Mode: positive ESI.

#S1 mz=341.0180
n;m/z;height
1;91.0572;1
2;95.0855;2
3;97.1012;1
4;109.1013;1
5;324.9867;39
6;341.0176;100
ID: Candidate ion formulas, none certain: C10H15O9P2+ (score 0.57, explains 85%); C14H14ClN2O2S2+ (score 0.12, explains 88%). If right, neutral C10H14O9P2, [M+H]+. It comes off at 39.2 min.

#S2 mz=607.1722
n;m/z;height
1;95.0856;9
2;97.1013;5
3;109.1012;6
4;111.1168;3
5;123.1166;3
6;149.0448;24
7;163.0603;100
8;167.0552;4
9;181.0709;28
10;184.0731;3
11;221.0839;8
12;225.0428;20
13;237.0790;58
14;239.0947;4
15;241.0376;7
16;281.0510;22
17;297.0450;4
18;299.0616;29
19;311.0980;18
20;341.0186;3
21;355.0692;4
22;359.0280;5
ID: By mass alone: 109.1012 C8H13+, 95.0856 C7H11+. It comes off at 39.5 min.

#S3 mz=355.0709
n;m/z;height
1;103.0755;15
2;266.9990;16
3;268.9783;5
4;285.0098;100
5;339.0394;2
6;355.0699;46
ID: Reads as siloxane background ion. It comes off at 40.7 min.

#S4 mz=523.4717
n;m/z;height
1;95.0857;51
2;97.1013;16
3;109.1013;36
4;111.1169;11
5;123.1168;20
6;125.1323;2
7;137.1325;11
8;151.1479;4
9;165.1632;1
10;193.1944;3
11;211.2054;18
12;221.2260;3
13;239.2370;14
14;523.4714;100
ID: Tentative composition C33H63O4+. It comes off at 39.8 min.
Annotated peaks: m/z 95.0857 C7H11+; m/z 97.1013 C7H13+; m/z 109.1013 C8H13+; m/z 111.1169 C8H15+; m/z 123.1168 C9H15+; m/z 125.1323 C9H17+; m/z 137.1325 C10H17+; m/z 151.1479 C11H19+; m/z 193.1944 C14H25+; m/z 211.2054 C14H27O+; m/z 221.2260 C16H29+; m/z 239.2370 C16H31O+; m/z 523.4714 C33H63O4+ precursor

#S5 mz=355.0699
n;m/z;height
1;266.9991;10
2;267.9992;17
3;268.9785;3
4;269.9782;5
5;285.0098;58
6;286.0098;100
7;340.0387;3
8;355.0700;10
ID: Reads as siloxane background ion. A better scan would help confirm this. It comes off at 39.3 min.

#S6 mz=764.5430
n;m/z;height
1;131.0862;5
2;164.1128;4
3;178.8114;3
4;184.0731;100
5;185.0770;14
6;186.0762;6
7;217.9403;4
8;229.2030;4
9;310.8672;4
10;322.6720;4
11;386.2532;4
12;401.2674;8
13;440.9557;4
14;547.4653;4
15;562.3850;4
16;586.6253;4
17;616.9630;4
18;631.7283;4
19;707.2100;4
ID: Likely the lipid PS 34:0 (C40H78NO10P, [M+H]+). It comes off at 39.7 min.
Annotated peaks: m/z 131.0862 C10H11+; m/z 184.0731 C5H15NO4P+; m/z 562.3850 C29H57NO7P+

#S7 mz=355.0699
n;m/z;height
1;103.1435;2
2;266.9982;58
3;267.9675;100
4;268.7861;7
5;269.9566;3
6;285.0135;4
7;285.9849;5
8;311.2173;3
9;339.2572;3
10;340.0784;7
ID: Reads as siloxane background ion. A better scan would help confirm this. It comes off at 39.3 min.

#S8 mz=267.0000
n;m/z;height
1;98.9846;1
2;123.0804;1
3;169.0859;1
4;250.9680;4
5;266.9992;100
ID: Reads as inorganic or metal-containing ion. A better scan would help confirm this. It comes off at 39.1 min.

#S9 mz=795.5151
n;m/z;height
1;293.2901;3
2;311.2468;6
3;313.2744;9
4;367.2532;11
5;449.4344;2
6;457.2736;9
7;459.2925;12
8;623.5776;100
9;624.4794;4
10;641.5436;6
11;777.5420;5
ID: C44H76O10P+; most likely C44H77O11P as [M+H-H2O]+. No structure assigned. Class: Glycerophospholipids. A better scan would help confirm this. It comes off at 40.2 min.
Annotated peaks: m/z 313.2744 C19H37O3+; m/z 457.2736 C24H42O6P+

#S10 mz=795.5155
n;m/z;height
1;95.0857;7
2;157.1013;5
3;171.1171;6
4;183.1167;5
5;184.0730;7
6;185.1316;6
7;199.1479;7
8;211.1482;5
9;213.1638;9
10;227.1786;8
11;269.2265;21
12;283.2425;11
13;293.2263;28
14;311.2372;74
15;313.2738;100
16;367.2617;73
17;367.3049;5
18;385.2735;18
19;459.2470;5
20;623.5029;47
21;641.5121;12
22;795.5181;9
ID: C44H76O10P+; most likely C44H77O11P as [M+H-H2O]+. No structure assigned. Class: Glycerophospholipids. It comes off at 41.2 min.
Annotated peaks: m/z 95.0857 C7H11+; m/z 157.1013 C12H13+; m/z 171.1171 C13H15+; m/z 183.1167 C14H15+; m/z 199.1479 C15H19+; m/z 211.1482 C16H19+; m/z 213.1638 C16H21+; m/z 227.1786 C17H23+; m/z 269.2265 C20H29+; m/z 283.2425 C21H31+; m/z 293.2263 C22H29+; m/z 311.2372 C22H31O+; m/z 313.2738 C19H37O3+; m/z 795.5181 C44H76O10P+ precursor

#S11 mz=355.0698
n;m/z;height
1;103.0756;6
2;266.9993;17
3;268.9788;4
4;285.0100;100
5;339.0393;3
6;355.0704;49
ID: Reads as siloxane background ion. It comes off at 39.5 min.

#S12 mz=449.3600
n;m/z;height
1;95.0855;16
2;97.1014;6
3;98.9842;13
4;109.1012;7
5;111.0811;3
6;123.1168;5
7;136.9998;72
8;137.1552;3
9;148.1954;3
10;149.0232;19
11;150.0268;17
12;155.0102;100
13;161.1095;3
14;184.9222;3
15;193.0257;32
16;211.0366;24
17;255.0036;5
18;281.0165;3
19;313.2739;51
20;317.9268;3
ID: Candidate ion formulas, none certain: C26H50NaO4+ (score 0.11, explains 77%). By mass alone: 123.1168 C9H15+, 109.1012 C8H13+, 97.1014 C7H13+, 95.0855 C7H11+. It comes off at 41.0 min.

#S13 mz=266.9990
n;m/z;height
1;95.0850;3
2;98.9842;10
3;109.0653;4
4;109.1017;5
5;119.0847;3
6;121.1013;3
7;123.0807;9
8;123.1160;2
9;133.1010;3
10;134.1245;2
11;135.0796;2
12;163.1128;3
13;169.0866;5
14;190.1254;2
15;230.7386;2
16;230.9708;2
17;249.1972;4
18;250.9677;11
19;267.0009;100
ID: No annotation. It comes off at 40.2 min.

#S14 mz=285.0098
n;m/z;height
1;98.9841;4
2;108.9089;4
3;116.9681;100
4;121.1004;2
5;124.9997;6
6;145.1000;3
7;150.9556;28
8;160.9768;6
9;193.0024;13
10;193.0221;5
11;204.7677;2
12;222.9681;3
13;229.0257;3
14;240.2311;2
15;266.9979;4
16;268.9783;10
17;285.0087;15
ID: Reads as inorganic or metal-containing ion. It comes off at 39.3 min.

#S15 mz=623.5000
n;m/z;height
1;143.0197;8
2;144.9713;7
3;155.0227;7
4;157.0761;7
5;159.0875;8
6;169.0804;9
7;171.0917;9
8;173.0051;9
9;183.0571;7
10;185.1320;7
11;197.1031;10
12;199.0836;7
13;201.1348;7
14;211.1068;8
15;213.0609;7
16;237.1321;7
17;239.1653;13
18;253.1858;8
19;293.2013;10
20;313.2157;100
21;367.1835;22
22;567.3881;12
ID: C41H67O4+; most likely C41H68O5 as [M+H-H2O]+. No structure assigned. Class: Glycerolipids. A better scan would help confirm this. It comes off at 41.6 min.
Annotated peaks: m/z 185.1320 C14H17+; m/z 239.1653 C14H23O3+; m/z 313.2157 C21H29O2+

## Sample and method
Source: Mus musculus
Mass spectrometer: LTQ Orbitrap Velos
Study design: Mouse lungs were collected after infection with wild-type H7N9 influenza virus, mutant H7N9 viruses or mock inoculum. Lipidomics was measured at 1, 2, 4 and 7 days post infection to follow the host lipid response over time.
Sample: method: lipidomics LC-MS/MS positive mode, LTQ Orbitrap Velos; time: 7 days; material: lung
Project: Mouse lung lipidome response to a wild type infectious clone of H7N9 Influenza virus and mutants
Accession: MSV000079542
